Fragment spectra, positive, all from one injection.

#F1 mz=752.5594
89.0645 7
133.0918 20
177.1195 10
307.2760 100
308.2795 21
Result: Ion formula probably C43H79NO7P+. This scan alone may not settle the call. Confidence 0.90. RT 10.0 min.

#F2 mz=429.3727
137.0968 4 C9H13O+
164.0830 23 C10H12O2+•
165.0909 100 C10H13O2+
166.0947 10
177.0918 4 C11H13O2+
205.1217 10 C13H17O2+
Result: Likely formula C29H48O2 ([M+H]+, ion C29H49O2+). Confidence 0.81. RT 13.2 min.
Ranked candidates for C29H48O2 [M+H]+: Cc1c(C)c2c(c(C)c1O)CCC(C)(C=CCC(C)CCCC(C)CCCC(C)C)O2: 0.19; Cc1c(C)c2c(c(C)c1O)CCC(C)(CCCC(C)CCCC(C)CCC1CC1C)O2: 0.05; C=C(C)C(CCC(C)CCCC(C)C)CCC1(C)CCc2c(C)c(O)c(C)c(C)c2O1: 0.04; CCCCCCCCCCCCCC=CCC1(C)CCc2c(C)c(O)c(C)c(C)c2O1: 0.03; something else: 0.69

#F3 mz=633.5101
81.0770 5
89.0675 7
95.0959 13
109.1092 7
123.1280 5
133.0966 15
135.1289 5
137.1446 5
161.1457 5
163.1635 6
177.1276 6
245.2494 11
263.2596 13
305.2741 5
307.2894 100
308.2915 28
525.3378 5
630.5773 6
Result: Ion formula probably C37H70NaO6+. This scan alone may not settle the call. Much of the strong signal is not assigned to this ion. RT 10.1 min.

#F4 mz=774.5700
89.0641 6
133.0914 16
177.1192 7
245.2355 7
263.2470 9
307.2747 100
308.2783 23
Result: Ion formula probably C42H81NO9P+. This scan alone may not settle the call. RT 9.8 min.

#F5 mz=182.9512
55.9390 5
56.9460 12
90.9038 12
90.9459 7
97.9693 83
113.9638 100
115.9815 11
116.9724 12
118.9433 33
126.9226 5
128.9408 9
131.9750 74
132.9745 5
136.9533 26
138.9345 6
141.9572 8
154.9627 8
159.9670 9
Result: Likely inorganic or metal-containing ion. Confidence 0.80. RT 13.5 min.

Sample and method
Source given for the study: food metagenome
MS platform: maXis
Study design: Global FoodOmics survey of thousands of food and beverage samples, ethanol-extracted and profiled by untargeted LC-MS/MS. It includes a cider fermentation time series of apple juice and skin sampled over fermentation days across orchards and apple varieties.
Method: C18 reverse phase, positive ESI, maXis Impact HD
Extract: ethanol-water
Title: GFOP - Food - Plate1-26;28
Repository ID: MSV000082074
